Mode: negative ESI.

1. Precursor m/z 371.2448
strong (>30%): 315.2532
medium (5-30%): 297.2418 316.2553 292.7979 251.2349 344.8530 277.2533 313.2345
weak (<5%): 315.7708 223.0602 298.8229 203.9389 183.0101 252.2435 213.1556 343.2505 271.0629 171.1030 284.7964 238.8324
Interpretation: Composition C20H35O6-; not identified further. This scan alone may not settle the call. Estimated probability 0.91. RT 526 s. Energy setting: 15.

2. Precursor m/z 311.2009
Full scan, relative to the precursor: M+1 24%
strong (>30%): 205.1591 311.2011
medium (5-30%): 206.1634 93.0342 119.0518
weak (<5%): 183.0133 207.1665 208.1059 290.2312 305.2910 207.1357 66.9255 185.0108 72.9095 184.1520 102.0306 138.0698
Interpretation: Best ion formula, uncertain: C21H27O2-. This scan alone may not settle the call. Estimated probability 0.80. RT 557 s. Energy setting: 15.

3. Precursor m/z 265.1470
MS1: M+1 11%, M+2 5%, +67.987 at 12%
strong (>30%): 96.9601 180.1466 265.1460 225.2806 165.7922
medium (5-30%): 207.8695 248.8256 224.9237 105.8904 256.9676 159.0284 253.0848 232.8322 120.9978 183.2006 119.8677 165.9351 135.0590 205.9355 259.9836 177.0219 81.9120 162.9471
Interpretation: Best ion formula, uncertain: C12H25O4S-. This scan alone may not settle the call. Some main peaks are unassigned, so the spectrum may be mixed. RT 525 s. Energy setting: 15.

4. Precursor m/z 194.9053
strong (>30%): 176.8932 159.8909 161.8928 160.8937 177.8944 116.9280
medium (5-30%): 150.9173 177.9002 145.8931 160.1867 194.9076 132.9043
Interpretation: Likely inorganic or metal-containing ion. This scan alone may not settle the call. Estimated probability 0.78. The spectrum may be mixed. RT 518 s. Energy setting: 15.

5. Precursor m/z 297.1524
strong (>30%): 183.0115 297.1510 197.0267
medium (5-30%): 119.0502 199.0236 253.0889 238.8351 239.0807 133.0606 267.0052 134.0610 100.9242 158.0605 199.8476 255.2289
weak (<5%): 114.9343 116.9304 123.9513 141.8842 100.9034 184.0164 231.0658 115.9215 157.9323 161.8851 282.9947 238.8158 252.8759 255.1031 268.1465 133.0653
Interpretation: Ion C16H25O3S-, likely [M-H]- of C16H26O3S; structure open. Estimated probability 0.90. The spectrum may be mixed. RT 575 s. Energy setting: 15.

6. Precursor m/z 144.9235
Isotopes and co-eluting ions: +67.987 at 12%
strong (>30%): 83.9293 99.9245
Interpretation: Likely inorganic or metal-containing ion. This scan alone may not settle the call. Estimated probability 0.77. RT 607 s. Energy setting: 15.

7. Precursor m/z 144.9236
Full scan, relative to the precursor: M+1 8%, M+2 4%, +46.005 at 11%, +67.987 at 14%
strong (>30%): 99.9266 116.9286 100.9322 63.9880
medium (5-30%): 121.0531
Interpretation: Likely metal adduct ion. Estimated probability 0.77. RT 591 s. Energy setting: 15.

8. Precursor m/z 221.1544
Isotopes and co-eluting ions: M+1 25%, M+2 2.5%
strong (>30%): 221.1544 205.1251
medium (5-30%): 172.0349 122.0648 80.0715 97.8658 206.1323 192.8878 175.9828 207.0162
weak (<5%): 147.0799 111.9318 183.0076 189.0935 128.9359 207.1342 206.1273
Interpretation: Ion C14H21O2-, likely [M-H]- of C14H22O2; structure open. RT 517 s. Energy setting: 15.

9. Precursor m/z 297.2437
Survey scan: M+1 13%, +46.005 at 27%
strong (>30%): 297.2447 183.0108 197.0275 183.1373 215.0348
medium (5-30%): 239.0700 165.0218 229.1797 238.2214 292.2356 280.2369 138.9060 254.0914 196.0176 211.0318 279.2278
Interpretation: Best ion formula, uncertain: C18H33O3-. Some main peaks are unassigned, so the spectrum may be mixed. RT 526 s. Energy setting: 15.

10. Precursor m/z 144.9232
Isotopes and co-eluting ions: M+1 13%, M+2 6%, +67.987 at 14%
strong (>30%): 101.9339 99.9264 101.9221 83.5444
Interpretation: Likely metal adduct ion. This scan alone may not settle the call. Estimated probability 0.76. RT 599 s. Energy setting: 15.

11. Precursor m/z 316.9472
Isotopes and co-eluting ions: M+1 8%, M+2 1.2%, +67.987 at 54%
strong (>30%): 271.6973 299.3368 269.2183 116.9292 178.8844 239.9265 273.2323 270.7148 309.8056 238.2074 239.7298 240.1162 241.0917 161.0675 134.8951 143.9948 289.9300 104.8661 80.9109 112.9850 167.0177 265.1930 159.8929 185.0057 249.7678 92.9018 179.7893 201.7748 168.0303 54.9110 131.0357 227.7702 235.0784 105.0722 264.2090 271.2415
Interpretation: Likely inorganic or metal-containing ion. This scan alone may not settle the call. Estimated probability 0.78. RT 573 s. Energy setting: 15.

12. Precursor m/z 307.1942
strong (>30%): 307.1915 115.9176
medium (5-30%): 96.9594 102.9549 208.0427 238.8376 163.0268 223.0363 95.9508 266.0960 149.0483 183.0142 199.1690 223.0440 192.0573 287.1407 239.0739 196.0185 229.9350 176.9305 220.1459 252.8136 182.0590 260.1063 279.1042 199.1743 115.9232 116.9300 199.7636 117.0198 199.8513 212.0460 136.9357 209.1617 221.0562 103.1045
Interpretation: Best ion formula, uncertain: C18H27O4-. This scan alone may not settle the call. Some main peaks are unassigned, so the spectrum may be mixed. The spectrum may be mixed. RT 574 s. Energy setting: 15.

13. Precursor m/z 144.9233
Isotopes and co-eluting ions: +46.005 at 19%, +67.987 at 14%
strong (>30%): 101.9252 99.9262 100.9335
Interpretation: Likely inorganic or metal-containing ion. Estimated probability 0.80. RT 584 s. Energy setting: 15.

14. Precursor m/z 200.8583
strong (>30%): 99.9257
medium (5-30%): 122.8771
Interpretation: Likely inorganic or metal-containing ion. This scan alone may not settle the call. Estimated probability 0.78. RT 600 s. Energy setting: 15.

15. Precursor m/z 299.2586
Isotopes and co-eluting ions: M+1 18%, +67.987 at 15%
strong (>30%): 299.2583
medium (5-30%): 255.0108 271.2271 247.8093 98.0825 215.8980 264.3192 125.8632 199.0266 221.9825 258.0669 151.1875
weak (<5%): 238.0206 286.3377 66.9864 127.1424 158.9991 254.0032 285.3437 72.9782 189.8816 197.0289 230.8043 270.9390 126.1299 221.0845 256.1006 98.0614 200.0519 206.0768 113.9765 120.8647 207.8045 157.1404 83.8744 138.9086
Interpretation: Best ion formula, uncertain: C18H35O3-. RT 548 s. Energy setting: 15.

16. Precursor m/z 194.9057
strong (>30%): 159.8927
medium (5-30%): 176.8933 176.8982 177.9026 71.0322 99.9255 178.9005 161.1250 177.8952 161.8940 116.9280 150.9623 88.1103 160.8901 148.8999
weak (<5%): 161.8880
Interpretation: Likely inorganic or metal-containing ion. This scan alone may not settle the call. Estimated probability 0.78. RT 572 s. Energy setting: 15.

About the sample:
Mass spectrometer: Waters SYNAPT G2-S
